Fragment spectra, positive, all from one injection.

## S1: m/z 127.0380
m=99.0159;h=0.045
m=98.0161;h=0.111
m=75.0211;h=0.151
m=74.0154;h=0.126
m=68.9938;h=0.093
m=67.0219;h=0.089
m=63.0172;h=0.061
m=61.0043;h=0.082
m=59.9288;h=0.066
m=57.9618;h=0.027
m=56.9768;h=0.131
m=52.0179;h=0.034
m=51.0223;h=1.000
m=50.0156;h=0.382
Tentative formulas, best first: C6H7O3+ (score 0.90, explains 46%). Top candidate: [M+H]+ of C6H6O3. tR 99 s.

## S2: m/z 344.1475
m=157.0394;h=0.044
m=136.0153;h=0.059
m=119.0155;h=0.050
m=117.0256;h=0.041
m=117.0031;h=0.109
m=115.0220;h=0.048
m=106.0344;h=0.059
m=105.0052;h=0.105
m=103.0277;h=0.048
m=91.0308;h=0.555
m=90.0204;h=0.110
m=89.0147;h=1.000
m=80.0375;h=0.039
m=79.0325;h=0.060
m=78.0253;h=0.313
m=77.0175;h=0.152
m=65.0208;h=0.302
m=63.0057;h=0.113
Composition C19H22NO5+; not identified further. A better scan would help confirm this. Some main peaks are unassigned, so the spectrum may be mixed. tR 90 s.

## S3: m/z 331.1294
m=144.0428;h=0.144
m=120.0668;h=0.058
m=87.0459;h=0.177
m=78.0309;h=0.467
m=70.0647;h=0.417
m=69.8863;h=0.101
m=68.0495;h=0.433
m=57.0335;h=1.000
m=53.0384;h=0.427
Fragments with one fitting formula: 70.0647 C4H8N+, 68.0495 C4H6N+, 57.0335 C3H5O+. Commonly read as 70.0647 (proline immonium), though other structures fit. Tentative formulas, best first: C17H19N2O5+ (score 0.16, explains 85%). tR 22 s.

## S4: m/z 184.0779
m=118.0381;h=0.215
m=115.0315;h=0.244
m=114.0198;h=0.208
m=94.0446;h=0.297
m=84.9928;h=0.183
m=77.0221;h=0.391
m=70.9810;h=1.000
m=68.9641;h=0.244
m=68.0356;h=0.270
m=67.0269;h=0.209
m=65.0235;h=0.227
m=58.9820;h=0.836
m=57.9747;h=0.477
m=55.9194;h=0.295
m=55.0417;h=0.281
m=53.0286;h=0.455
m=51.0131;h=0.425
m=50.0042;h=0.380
Tentative formulas, best first: C9H14NOS+ (score 0.11, explains 33%). tR 54 s.

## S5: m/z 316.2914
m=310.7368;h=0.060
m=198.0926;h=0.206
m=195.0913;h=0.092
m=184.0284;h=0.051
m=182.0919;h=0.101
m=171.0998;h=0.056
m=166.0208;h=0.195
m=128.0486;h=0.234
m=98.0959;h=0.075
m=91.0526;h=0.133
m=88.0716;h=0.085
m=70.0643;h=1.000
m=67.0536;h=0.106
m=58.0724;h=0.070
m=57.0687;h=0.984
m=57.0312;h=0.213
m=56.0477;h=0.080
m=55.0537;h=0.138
Fragments with one fitting formula: 98.0959 C6H12N+, 70.0643 C4H8N+, 57.0687 C4H9+, 56.0477 C3H6N+, 55.0537 C4H7+. Commonly read as 70.0643 (proline immonium), though other structures fit. tR 131 s.

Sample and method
Organism or sample type: Antarctic bacteria
Mass spectrometer: Agilent QTOF
Preparation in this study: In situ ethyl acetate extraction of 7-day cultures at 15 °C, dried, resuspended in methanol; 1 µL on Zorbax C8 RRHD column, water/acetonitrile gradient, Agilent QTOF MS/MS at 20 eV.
Sample metadata: medium: YES
Study: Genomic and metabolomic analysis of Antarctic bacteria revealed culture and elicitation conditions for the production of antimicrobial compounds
